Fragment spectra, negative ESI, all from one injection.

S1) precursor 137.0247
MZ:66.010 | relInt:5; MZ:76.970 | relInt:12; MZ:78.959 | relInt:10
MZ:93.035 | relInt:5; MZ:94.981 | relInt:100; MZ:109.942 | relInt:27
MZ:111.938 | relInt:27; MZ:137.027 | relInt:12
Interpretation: Ion formula probably C7H5O3-. A better scan would help confirm this. Some main peaks are unassigned, so the spectrum may be mixed. The spectrum may be mixed. RT = 8.0 min Energy setting: 30.

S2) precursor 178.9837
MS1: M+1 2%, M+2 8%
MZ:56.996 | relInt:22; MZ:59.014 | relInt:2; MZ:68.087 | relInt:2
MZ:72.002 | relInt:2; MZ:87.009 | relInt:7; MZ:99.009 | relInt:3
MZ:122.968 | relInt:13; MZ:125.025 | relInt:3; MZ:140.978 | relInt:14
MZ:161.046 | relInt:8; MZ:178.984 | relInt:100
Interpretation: Formula: undetermined. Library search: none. RT = 8.0 min Energy setting: 30.

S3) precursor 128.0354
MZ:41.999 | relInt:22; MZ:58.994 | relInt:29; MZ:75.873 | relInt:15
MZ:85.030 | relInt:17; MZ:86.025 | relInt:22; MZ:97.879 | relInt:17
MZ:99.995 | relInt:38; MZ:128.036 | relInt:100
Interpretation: Ion formula C5H6NO3-; adduct and structure open. RT = 8.0 min Energy setting: 30.

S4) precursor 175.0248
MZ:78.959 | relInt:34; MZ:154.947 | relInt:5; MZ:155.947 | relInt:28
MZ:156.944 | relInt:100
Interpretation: Reads as inorganic or metal-containing ion. RT = 8.0 min Energy setting: 30.

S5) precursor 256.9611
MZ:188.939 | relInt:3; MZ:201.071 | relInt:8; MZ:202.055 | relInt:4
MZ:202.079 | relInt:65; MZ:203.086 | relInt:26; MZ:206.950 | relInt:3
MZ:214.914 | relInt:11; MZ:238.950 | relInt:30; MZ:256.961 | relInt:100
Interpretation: Precursor loses H2O to 238.950, C3H6 to 214.914. Formula: undetermined. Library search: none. RT = 8.0 min Energy setting: 30.

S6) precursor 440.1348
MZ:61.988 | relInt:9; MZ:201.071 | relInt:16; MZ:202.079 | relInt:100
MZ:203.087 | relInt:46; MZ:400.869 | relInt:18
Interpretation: Tentative formulas, best first: C23H22NO8- (80% of fragment height). The first would be C23H23NO8 as [M-H]-. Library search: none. RT = 8.0 min Energy setting: 30.

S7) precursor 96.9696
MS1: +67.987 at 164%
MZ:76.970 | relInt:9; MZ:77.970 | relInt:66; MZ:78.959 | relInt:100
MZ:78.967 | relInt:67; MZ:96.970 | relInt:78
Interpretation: Reads as inorganic or metal-containing ion. RT = 8.1 min Energy setting: 30.

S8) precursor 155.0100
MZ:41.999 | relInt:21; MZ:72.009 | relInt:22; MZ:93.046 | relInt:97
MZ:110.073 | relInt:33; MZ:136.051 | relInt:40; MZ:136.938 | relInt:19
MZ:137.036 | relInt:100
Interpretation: Small ions: 72.009 C2H2NO2-. Formula: undetermined. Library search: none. RT = 8.1 min Energy setting: 30.

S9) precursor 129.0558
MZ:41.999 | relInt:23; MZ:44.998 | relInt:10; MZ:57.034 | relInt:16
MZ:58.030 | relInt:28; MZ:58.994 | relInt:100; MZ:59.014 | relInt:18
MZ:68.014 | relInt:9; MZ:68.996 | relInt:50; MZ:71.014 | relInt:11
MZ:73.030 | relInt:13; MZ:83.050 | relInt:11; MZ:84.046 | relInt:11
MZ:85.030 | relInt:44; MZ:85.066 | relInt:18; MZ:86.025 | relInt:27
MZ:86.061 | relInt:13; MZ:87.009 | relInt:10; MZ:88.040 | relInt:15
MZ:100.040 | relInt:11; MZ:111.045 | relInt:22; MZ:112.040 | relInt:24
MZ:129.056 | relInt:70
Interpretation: Ion formula C6H9O3-; adduct and structure open. The spectrum may be mixed. RT = 8.1 min Energy setting: 30.

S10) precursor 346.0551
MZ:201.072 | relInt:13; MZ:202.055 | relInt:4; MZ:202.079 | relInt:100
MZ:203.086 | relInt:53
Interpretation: Ion formula probably C10H13N5O7P-. Some main peaks are unassigned, so the spectrum may be mixed. RT = 8.2 min Energy setting: 30.

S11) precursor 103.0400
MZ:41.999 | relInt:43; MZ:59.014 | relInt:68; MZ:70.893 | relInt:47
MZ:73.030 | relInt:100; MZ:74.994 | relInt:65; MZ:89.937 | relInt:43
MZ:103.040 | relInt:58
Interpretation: Ion formula C4H7O3-; adduct and structure open. RT = 8.2 min Energy setting: 30.

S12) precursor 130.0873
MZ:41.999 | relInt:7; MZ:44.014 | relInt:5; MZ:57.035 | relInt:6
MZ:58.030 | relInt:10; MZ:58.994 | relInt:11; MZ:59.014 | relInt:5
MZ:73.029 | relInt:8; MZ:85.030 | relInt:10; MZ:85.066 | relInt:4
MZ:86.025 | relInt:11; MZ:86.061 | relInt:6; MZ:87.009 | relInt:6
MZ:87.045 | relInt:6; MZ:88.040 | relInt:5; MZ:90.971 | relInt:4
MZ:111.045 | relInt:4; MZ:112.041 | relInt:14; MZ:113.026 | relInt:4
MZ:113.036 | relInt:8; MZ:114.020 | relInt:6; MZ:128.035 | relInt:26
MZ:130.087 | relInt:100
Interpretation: Precursor loses C2H7N to 85.030. Small ions: 87.045 C4H7O2-, 86.061 C4H8NO-, 86.025 C3H4NO2-, 85.066 C5H9O-, 85.030 C4H5O2-, 73.029 C3H5O2-, 59.014 C2H3O2-, 58.030 C2H4NO-, 57.035 C3H5O-. Formula: undetermined. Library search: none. The spectrum may be mixed. RT = 8.2 min Energy setting: 30.

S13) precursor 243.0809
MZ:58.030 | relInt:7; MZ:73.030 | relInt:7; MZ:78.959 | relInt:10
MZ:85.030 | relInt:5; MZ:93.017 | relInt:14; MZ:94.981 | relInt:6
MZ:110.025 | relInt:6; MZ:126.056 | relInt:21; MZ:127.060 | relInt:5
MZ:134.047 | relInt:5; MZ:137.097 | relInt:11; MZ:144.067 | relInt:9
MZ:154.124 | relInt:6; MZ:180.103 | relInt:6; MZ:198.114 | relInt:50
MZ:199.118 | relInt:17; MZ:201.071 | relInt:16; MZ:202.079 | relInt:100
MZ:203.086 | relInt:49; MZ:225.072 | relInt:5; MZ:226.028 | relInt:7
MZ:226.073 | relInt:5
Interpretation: Precursor loses C2H2O to 201.071. Small ions: 137.097 C9H13O-, 126.056 C6H8NO2-, 110.025 C5H4NO2-, 85.030 C4H5O2-, 73.030 C3H5O2-, 58.030 C2H4NO-. Formula: undetermined. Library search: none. RT = 8.2 min Energy setting: 30.

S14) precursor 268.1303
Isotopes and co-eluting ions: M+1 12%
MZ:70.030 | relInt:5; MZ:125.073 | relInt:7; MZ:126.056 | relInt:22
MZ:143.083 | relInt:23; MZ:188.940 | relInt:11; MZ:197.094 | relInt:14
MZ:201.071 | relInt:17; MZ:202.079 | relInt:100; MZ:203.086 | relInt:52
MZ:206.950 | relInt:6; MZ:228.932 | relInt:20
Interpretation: Small ions: 143.083 C6H11N2O2-, 126.056 C6H8NO2-, 125.073 C6H9N2O-. Formula: undetermined. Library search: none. RT = 8.2 min Energy setting: 30.

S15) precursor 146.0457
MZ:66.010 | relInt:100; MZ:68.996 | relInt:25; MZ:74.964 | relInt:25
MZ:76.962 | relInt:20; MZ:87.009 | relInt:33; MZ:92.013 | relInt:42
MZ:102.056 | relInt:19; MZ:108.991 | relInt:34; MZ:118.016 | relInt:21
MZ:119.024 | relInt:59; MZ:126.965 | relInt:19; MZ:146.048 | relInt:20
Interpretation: Ion formula C5H8NO4-; adduct and structure open. RT = 8.2 min Energy setting: 30.

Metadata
Instrument: Thermo Orbitrap Exploris 120
Run details: run type: pooled QC; material: Tumor cells; chromatography: HILIC; ACQUITY UPLC BEH Amide (150 x 2.1 mm, 1.7 μm)
Dataset: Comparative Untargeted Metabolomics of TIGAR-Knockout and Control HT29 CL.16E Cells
